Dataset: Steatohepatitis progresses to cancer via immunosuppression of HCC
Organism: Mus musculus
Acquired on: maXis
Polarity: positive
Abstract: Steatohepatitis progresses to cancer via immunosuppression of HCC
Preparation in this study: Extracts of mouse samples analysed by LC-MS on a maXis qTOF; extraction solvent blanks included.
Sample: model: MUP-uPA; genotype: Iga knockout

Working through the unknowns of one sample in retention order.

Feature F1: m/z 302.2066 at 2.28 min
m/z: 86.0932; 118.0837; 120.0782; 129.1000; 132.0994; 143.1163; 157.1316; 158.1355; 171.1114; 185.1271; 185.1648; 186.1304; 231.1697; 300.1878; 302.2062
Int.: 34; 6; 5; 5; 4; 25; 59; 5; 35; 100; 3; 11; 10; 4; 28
ion: -; -; -; -; -; -; -; -; C8H15N2O2+; C9H17N2O2+; -; -; C11H23N2O3+ (C3H5NO lost); -; precursor
Assignment: Ion C14H28N3O4+, likely [M+H]+ of C14H27N3O4; structure open. This scan alone may not settle the call.

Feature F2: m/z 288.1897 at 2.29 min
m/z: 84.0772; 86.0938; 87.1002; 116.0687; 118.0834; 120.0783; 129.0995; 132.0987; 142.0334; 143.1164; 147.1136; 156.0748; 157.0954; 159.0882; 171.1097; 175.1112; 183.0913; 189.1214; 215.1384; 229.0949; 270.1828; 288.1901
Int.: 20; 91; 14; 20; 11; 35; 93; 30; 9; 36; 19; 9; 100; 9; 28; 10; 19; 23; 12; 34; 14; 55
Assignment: Best ion formula, uncertain: C13H26N3O4+. This scan alone may not settle the call. Some main peaks are unassigned, so the spectrum may be mixed.

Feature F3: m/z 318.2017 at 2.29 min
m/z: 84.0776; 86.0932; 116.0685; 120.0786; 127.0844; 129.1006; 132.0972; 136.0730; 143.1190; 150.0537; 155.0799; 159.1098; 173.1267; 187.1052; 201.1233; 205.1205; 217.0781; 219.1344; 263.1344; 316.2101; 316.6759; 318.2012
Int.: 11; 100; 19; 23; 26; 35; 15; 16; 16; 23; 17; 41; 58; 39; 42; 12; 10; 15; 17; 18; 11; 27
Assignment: Best ion formula, uncertain: C14H28N3O5+.

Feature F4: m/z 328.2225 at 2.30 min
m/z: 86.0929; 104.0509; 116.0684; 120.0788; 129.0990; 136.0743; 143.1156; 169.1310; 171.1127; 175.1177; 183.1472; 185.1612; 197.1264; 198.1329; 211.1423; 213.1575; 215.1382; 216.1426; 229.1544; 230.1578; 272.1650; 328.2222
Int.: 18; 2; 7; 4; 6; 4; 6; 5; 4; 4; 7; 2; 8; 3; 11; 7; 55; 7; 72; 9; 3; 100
ion: -; -; -; -; -; C8H10NO+; -; -; C8H15N2O2+; -; -; -; -; -; C11H19N2O2+; -; C10H19N2O3+; -; C11H21N2O3+ (C5H9NO lost); -; -; precursor
Assignment: Ion C16H30N3O4+, likely [M+H]+ of C16H29N3O4; structure open. This scan alone may not settle the call.

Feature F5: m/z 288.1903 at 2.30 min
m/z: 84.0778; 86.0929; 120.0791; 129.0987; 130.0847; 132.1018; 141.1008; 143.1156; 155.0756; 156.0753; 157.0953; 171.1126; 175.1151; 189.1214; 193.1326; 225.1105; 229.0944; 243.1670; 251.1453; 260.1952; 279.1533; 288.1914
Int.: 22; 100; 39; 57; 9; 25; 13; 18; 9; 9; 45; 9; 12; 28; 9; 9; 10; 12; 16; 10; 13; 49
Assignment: Ion formula C13H26N3O4+; adduct and structure open. This scan alone may not settle the call.

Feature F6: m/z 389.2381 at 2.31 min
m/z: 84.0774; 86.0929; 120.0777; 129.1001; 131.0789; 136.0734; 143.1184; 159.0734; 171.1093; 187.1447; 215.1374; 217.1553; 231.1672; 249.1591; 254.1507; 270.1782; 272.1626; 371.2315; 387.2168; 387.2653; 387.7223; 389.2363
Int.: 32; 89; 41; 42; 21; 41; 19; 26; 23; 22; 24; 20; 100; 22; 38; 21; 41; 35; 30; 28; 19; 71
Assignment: Best ion formula, uncertain: C17H33N4O6+. This scan alone may not settle the call.

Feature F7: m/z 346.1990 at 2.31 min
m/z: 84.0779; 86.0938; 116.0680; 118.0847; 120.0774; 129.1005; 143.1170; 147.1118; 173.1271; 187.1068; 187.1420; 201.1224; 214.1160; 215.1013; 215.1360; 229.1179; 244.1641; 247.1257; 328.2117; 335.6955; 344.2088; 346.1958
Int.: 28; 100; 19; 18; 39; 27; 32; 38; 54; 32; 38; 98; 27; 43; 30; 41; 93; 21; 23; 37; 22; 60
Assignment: Ion C15H28N3O6+, likely [M+H]+ of C15H27N3O6; structure open.

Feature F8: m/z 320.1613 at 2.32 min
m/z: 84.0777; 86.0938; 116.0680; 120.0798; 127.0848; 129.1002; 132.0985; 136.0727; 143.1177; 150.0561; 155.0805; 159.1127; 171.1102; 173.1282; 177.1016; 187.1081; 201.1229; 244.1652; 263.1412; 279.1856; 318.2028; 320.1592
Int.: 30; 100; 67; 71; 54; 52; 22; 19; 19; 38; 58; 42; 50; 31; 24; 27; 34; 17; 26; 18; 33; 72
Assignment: Best ion formula, uncertain: C16H22N3O4+. This scan alone may not settle the call.
